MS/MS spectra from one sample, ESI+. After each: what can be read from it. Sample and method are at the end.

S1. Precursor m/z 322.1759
ms2 = {120.0805: (100, "C8H10N+"), 121.0833: 6, 202.1242: 1, 219.1494: (69, "C13H19N2O+"), 220.1517: 10, 223.1078: (73, "C11H15N2O3+"), 224.1116: 9, 247.1443: (21, "C14H19N2O2+"), 248.1478: 3, 322.1771: (5, "C16H24N3O4+ (precursor)")}
Interpretation: Likely Val-Phe-Gly, CC(C)C(N)C(=O)NC(Cc1ccccc1)C(=O)NCC(=O)O or a close isomer (C16H23N3O4, [M+H]+). Class: Polypeptides. Retention time: 1.4 min.
Chance of each structure for C16H23N3O4 [M+H]+: Val-Phe-Gly, CC(C)C(N)C(=O)NC(Cc1ccccc1)C(=O)NCC(=O)O, p=79%; something else, p=21%

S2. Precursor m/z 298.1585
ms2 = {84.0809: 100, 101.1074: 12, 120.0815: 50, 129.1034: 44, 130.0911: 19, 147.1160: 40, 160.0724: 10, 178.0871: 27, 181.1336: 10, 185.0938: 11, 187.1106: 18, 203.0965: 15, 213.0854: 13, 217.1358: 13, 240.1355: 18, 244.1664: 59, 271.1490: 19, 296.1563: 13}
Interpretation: Neutral losses: HCN to 271.1490. Small ions: 129.1034 C6H13N2O+, 101.1074 C5H13N2+, 84.0809 C5H10N+. Often a marker: 84.0809 (lysine or pipecolate immonium); isomers are possible. Retention time: 1.3 min.

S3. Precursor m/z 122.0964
ms2 = {78.9873: 4, 88.0231: 4, 99.0007: 3, 99.9476: 4, 103.0496: 9, 104.0068: 5, 105.0700: (100, "C8H9+"), 106.0716: 5, 108.9440: 3, 120.0463: 6, 122.0961: (36, "C8H12N+ (precursor)")}
Interpretation: Composition C8H12N+; not identified further. A better scan would help confirm this. Retention time: 1.3 min.

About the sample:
Source given for the study: Escherichia coli
Acquired on: maXis 4G
Extract: solid-phase extraction, methanol eluate
Material: culture supernatant
Medium: tryptic soy broth
Data set: AMG Bloom Attack
